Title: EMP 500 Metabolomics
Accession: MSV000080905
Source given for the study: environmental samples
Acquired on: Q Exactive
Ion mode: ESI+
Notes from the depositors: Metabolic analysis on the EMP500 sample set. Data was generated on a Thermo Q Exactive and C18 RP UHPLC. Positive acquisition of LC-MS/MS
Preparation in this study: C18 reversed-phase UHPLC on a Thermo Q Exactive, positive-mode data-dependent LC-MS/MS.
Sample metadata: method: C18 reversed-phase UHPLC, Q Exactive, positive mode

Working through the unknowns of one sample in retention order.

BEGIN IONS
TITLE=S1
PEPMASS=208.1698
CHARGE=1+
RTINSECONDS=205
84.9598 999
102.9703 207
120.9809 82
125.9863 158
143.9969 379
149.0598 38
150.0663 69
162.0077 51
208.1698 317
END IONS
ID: Tentative composition C13H22NO+. This ion alone may not settle the call. Some main peaks are unassigned, so the spectrum may be mixed.

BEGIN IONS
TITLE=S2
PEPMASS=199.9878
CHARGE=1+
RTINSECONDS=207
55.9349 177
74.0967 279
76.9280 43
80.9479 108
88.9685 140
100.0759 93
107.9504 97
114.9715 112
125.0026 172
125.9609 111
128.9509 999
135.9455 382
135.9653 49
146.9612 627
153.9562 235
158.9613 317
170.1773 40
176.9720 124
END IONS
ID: Reads as inorganic or metal-containing ion. (p = 0.80)

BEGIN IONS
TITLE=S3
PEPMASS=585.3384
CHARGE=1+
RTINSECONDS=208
81.0699 104 C6H9+
84.0809 76 C5H10N+
99.0441 50 C5H7O2+
102.0913 77 C5H12NO+
115.0390 59 C5H7O3+
123.1169 248 C9H15+
159.0653 201 C7H11O4+
176.0924 28
202.1073 116 C9H16NO4+
216.1233 999 C10H18NO4+
217.1267 41
242.1387 46 C12H20NO4+
324.2167 41 C18H30NO4+
371.2178 98 C18H31N2O6+
585.3373 147 precursor
END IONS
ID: Tentative composition C29H49N2O10+. (p = 0.58)

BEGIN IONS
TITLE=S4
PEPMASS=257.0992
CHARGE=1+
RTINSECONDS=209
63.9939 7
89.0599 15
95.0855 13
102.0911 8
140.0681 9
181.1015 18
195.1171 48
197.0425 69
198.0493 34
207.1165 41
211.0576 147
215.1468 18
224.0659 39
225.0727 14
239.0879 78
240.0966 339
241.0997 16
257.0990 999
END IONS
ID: Ion formula C14H18NaOS+; adduct and structure open. This ion alone may not settle the call.

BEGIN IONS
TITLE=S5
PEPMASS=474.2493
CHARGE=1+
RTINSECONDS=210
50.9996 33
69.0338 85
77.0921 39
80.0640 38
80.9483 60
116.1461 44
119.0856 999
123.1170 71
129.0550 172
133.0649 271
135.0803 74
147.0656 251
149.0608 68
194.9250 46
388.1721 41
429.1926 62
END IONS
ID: Formula candidates: C26H36NO7+ 0.49. By mass alone: 123.1170 C9H15+, 119.0856 C9H11+.

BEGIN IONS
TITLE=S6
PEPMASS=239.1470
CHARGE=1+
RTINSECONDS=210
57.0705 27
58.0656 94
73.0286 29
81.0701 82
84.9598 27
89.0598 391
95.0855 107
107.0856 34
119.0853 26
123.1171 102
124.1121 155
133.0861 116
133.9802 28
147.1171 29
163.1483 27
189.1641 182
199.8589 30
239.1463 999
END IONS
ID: Ion formula C14H23OS+; adduct and structure open. A better scan would help confirm this.

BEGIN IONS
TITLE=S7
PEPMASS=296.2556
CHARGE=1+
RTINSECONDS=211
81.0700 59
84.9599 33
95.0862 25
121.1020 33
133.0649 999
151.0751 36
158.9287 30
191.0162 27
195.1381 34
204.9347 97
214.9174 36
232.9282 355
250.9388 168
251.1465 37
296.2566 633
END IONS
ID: Ion formula C16H35NNaO2+; adduct and structure open. This ion alone may not settle the call.

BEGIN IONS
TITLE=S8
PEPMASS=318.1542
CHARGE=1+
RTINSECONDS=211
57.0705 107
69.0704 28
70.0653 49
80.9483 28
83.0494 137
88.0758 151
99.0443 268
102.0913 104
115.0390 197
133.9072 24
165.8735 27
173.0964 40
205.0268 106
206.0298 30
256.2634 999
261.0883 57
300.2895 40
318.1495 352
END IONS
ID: Tentative composition C14H24NO7+.

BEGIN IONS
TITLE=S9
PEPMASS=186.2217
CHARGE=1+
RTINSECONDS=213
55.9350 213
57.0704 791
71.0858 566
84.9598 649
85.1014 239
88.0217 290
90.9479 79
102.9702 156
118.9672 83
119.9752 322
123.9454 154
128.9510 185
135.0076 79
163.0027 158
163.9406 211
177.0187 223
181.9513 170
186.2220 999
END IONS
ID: Ion formula C12H28N+; adduct and structure open.

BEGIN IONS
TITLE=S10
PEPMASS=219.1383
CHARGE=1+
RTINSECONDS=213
56.9653 82
57.0703 55 C4H9+
82.9453 84
87.0439 90 C4H7O2+
88.9683 48
106.8778 48
154.9422 51
161.0597 51 C10H9O2+ (C4H10 lost)
163.0751 290 C10H11O2+ (C4H8 lost)
172.9524 232
173.1320 72 C13H17+ (CH2O2 lost)
177.0909 90 C11H13O2+ (C3H6 lost)
191.1432 217 C13H19O+ (CO lost)
219.1384 999 precursor
END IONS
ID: Tentative composition C14H19O2+. (p = 0.86)

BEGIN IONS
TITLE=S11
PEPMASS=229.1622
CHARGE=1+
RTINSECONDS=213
55.0547 32 C4H7+
57.0704 39 C4H9+
62.9904 22 CH3OS+
67.0546 24 C5H7+
69.0702 62 C5H9+
73.0109 23 C3H5S+
77.0058 62 C2H5OS+
81.0701 70 C6H9+
83.0857 96 C6H11+
91.0213 56 C3H7OS+
95.0855 118 C7H11+
97.1012 75 C7H13+
105.0369 40 C4H9OS+
109.1013 146 C8H13+
123.1168 118 C9H15+
173.0967 24
179.1794 32 C13H23+ (H2OS lost)
229.1621 999 precursor
END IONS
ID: Ion C13H25OS+, likely [M+H]+ of C13H24OS; structure open. (p = 0.81)

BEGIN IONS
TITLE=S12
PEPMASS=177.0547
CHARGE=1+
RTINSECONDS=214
58.0656 153
68.0490 28
83.9056 26
88.0218 69
91.9742 35
118.0863 73
119.0490 289 C8H7O+ (C2H2O2 lost)
128.9509 144
146.9614 142
149.0235 999 C8H5O3+ (C2H4 lost)
150.0277 47
153.9370 52
172.9527 48
END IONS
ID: Tentative composition C10H9O3+. May be an in-source fragment. (p = 0.85)

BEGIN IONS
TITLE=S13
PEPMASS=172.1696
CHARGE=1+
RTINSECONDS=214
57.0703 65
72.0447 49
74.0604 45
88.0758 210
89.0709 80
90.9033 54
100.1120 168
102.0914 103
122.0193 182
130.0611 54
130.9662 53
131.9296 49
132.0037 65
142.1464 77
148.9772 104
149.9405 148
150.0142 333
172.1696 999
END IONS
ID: Ion C10H22NO+, likely [M+H]+ of C10H21NO; structure open.

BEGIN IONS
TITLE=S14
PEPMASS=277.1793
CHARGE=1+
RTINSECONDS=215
57.0704 130 C4H9+
67.0765 28
74.0966 26
80.9481 31
96.0432 30
133.0647 44 C9H9O+
150.0050 29
171.1378 43 C10H19O2+
179.1070 73 C11H15O2+ (C6H10O lost)
209.9241 31
213.9228 54
217.0139 41
231.0302 40
235.1695 926 C15H23O2+ (C2H2O lost)
236.1722 42
259.1704 40 C17H23O2+ (H2O lost)
260.0682 62
277.1790 999 precursor
END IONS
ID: Ion C17H25O3+, likely [M+H]+ of C17H24O3; structure open. (p = 0.78).
Chance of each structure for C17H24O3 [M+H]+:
  (2,6-ditert-butyl-4-formylphenyl) acetate, CC(=O)Oc1c(C(C)(C)C)cc(C=O)cc1C(C)(C)C: 0.20
  (2,4-ditert-butyl-6-formylphenyl) acetate, CC(=O)Oc1c(C=O)cc(C(C)(C)C)cc1C(C)(C)C: 0.05
  (3,6-ditert-butyl-2-formylphenyl) acetate, CC(=O)Oc1c(C(C)(C)C)ccc(C(C)(C)C)c1C=O: 0.03
  CC(=O)OC=C1C=C(C(C)(C)C)C(=O)C(C(C)(C)C)=C1: 0.03
  none of these: 0.69

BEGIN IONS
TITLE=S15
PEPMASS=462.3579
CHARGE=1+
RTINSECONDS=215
59.9290 42
72.9567 45
87.0440 58 C4H7O2+
102.0914 86 C5H12NO+
127.8999 49
133.0646 540 C9H9O+
162.9071 50
164.1588 51
219.1744 274 C15H23O+
266.1742 112 C15H24NO3+
283.7530 52
302.8991 57
306.2053 61 C18H28NO3+
362.2689 386 C22H36NO3+
462.3568 999 precursor
END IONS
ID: Tentative composition C28H48NO4+. (p = 0.78).
Chance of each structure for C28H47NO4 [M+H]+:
  CC(C)(C)c1cc(CCC(=O)OCCN2C(C)(C)CC(O)CC2(C)C)cc(C(C)(C)C)c1O (in silico): 0.10
  CCCCc1cc(CCC(=O)OCCN2C(C)(C)CC(O)CC2(C)C)cc(CCCC)c1O: 0.10
  CC(C)(C)c1cc(CCC(=O)OC2CC(C)(C)N(CCO)C(C)(C)C2)cc(C(C)(C)C)c1O: 0.05
  none of these: 0.75

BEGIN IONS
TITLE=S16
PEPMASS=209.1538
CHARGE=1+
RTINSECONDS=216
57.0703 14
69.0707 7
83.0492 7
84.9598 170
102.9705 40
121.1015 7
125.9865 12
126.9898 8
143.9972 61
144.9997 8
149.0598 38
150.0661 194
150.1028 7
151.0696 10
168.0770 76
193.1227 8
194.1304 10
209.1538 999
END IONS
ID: Ion formula C13H21O2+; adduct and structure open. A better scan would help confirm this.

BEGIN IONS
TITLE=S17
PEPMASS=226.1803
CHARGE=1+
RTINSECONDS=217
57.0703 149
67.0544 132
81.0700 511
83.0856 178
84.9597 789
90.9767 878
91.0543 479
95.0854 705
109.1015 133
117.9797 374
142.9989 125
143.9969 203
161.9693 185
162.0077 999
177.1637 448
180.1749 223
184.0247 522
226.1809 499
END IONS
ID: Ion formula C13H24NO2+; adduct and structure open. A better scan would help confirm this.

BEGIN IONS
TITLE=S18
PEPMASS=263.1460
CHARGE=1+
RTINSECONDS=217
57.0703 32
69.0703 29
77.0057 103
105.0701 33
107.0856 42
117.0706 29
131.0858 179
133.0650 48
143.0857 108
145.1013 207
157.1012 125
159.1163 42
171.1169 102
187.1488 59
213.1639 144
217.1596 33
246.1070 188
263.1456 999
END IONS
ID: Formula candidates: C16H23OS+ 0.74. Assuming C16H23OS+: assigned ions: 217.1596 C15H21O+, 213.1639 C16H21+, 187.1488 C14H19+, 171.1169 C13H15+, 159.1163 C12H15+, 157.1012 C12H13+, 145.1013 C11H13+, 143.0857 C11H11+, 133.0650 C9H9O+, 131.0858 C10H11+, 117.0706 C9H9+, 107.0856 C8H11+, 105.0701 C8H9+, 77.0057 C2H5OS+, 69.0703 C5H9+, 57.0703 C4H9+.

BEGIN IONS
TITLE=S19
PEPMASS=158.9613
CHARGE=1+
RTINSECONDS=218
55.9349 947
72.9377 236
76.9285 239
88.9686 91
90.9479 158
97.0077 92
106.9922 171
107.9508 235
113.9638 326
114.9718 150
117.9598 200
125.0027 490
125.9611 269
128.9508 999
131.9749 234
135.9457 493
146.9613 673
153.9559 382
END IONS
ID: Reads as inorganic or metal-containing ion. (p = 0.80)

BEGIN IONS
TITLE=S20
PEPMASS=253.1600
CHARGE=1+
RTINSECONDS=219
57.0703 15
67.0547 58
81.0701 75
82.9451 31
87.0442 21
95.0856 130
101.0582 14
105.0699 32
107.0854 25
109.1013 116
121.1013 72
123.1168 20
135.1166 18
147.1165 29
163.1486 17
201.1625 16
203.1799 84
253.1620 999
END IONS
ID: By mass alone: 147.1165 C11H15+, 135.1166 C10H15+, 121.1013 C9H13+, 109.1013 C8H13+, 107.0854 C8H11+, 105.0699 C8H9+, 95.0856 C7H11+, 81.0701 C6H9+, 67.0547 C5H7+, 57.0703 C4H9+.

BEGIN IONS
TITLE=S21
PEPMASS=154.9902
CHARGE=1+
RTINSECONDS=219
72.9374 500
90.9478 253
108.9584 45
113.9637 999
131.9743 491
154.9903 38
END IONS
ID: Reads as inorganic or metal-containing ion. (p = 0.80)

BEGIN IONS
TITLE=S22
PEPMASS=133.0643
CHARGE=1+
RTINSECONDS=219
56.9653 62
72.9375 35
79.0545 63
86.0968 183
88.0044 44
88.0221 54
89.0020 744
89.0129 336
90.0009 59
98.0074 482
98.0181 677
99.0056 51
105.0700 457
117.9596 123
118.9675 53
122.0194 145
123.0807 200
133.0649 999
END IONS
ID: Mass differences fit CO to 105.0700. By mass alone: 105.0700 C8H9+, 86.0968 C5H12N+, 79.0545 C6H7+.

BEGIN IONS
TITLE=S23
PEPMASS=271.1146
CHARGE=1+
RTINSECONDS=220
57.0703 15 C4H9+
82.9452 12
95.0855 11
195.1165 13
209.1327 15 C16H17+ (CH2OS lost)
211.0581 84 C14H11S+ (C3H8O lost)
220.1255 15
221.1320 64 C17H17+ (H2OS lost)
225.0730 67 C15H13S+ (C2H6O lost)
229.0693 15 C14H13OS+ (C3H6 lost)
229.1616 37
238.0811 49 C16H14S+•
239.0877 16 C16H15S+ (CH4O lost)
248.9001 16
253.1039 108 C17H17S+ (H2O lost)
254.1123 359 C17H18S+•
255.1153 30
271.1147 999 precursor
END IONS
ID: Tentative composition C17H19OS+. (p = 0.65)

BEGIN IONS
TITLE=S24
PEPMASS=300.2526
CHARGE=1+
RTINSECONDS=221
67.0548 232 C5H7+
69.0705 158 C5H9+
76.9357 133
89.0600 992
102.0917 709 C5H12NO+
109.1016 256 C8H13+
111.1171 142 C8H15+
123.1170 327 C9H15+
133.0866 999
161.8487 169
163.8265 157
193.1392 856
202.1077 290
255.1767 295
280.8746 161
283.1743 333
END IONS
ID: Tentative composition C17H34NO3+. (p = 0.68)

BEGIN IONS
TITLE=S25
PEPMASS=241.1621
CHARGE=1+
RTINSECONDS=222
67.0546 27 C5H7+
69.0702 16 C5H9+
77.0058 58 C2H5OS+
81.0700 69 C6H9+
83.0856 25 C6H11+
91.0211 25 C3H7OS+
93.0698 22 C7H9+
95.0856 165 C7H11+
97.1012 17 C7H13+
107.0856 28 C8H11+
109.1012 156 C8H13+
121.1012 40 C9H13+
123.1172 34 C9H15+
135.1169 79 C10H15+
149.1320 18 C11H17+ (C3H8OS lost)
165.1640 19 C12H21+ (C2H4OS lost)
191.1794 85 C14H23+ (H2OS lost)
241.1621 999 precursor
END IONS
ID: Ion C14H25OS+, likely [M+H]+ of C14H24OS; structure open. (p = 0.88)
